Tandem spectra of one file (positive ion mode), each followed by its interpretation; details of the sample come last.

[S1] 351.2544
81.0707;452 C6H9+
91.0540;618 C7H7+
93.0699;729 C7H9+
95.0858;532 C7H11+
105.0696;969 C8H9+
107.0864;530 C8H11+
119.0858;770 C9H11+
121.1008;510 C9H13+
133.1009;499 C10H13+
147.1150;455
161.1328;918 C12H17+
175.1481;472 C13H19+
241.1952;494 C18H25+
259.2057;1000 C18H27O+ (C3H8O3 lost)
Assignment: A weak lead: MG 18:4, C21H34O4, [M+H]+. Confidence 0.68. RT 523 s.

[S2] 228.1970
55.0547;188 C4H7+
69.0701;289 C5H9+
81.0701;604 C6H9+
83.0854;236 C6H11+
91.0529;242
93.0707;326 C7H9+
95.0861;1000 C7H11+
97.1012;185 C7H13+
105.0702;211 C8H9+
109.1014;705 C8H13+
123.1208;211
135.1219;183
181.0964;261
199.1600;169
Assignment: Ion formula C13H26NO2+; adduct and structure open. A better scan would help confirm this. Confidence 0.95. RT 522 s.

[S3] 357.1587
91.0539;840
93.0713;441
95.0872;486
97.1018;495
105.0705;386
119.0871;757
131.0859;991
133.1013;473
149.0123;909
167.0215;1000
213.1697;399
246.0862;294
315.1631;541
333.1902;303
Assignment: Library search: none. No formula scored well. Fragments with one fitting formula: 133.1013 C10H13+, 131.0859 C10H11+, 105.0705 C8H9+, 97.1018 C7H13+, 91.0539 C7H7+. Often a marker: 91.0539 (benzyl or tropylium); isomers are possible. RT 525 s.

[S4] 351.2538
91.0538;628 C7H7+
93.0700;451 C7H9+
95.0854;543 C7H11+
105.0700;716 C8H9+
107.0854;365 C8H11+
119.0853;682 C9H11+
121.1007;462 C9H13+
133.1015;384 C10H13+
147.1167;456 C11H15+
161.1329;597 C12H17+
175.1493;419 C13H19+
241.1973;558
259.2064;1000 C18H27O+ (C3H8O3 lost)
351.2517;522 precursor
Assignment: A weak lead: MG 18:4, C21H34O4, [M+H]+. Confidence 0.68. RT 525 s.

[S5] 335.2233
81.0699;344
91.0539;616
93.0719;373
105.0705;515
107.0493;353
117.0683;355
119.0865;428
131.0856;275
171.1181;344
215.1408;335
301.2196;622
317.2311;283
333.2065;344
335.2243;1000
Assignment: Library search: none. No formula scored well. Fragments with one fitting formula: 131.0856 C10H11+, 107.0493 C7H7O+, 105.0705 C8H9+, 91.0539 C7H7+, 81.0699 C6H9+. Often a marker: 91.0539 (benzyl or tropylium); isomers are possible. RT 523 s.

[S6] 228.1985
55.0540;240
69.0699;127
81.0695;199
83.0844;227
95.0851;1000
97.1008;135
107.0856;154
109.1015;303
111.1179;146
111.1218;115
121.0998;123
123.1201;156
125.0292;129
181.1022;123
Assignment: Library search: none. No formula scored well. RT 523 s.

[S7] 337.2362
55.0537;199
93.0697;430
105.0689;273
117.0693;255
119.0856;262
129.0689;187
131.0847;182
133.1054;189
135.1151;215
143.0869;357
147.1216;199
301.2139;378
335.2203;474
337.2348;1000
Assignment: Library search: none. No formula scored well. Fragments with one fitting formula: 119.0856 C9H11+, 93.0697 C7H9+, 55.0537 C4H7+. RT 525 s.

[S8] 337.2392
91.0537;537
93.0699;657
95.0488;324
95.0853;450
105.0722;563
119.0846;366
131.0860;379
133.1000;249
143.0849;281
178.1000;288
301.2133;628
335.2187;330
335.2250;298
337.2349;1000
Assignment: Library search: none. No formula scored well. Fragments with one fitting formula: 131.0860 C10H11+, 95.0853 C7H11+, 93.0699 C7H9+, 91.0537 C7H7+. Often a marker: 91.0537 (benzyl or tropylium); isomers are possible. RT 524 s.

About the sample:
Sample origin: Dictyotales
Mass spectrometer: UHPLC-ESI-MS qTof
Preparation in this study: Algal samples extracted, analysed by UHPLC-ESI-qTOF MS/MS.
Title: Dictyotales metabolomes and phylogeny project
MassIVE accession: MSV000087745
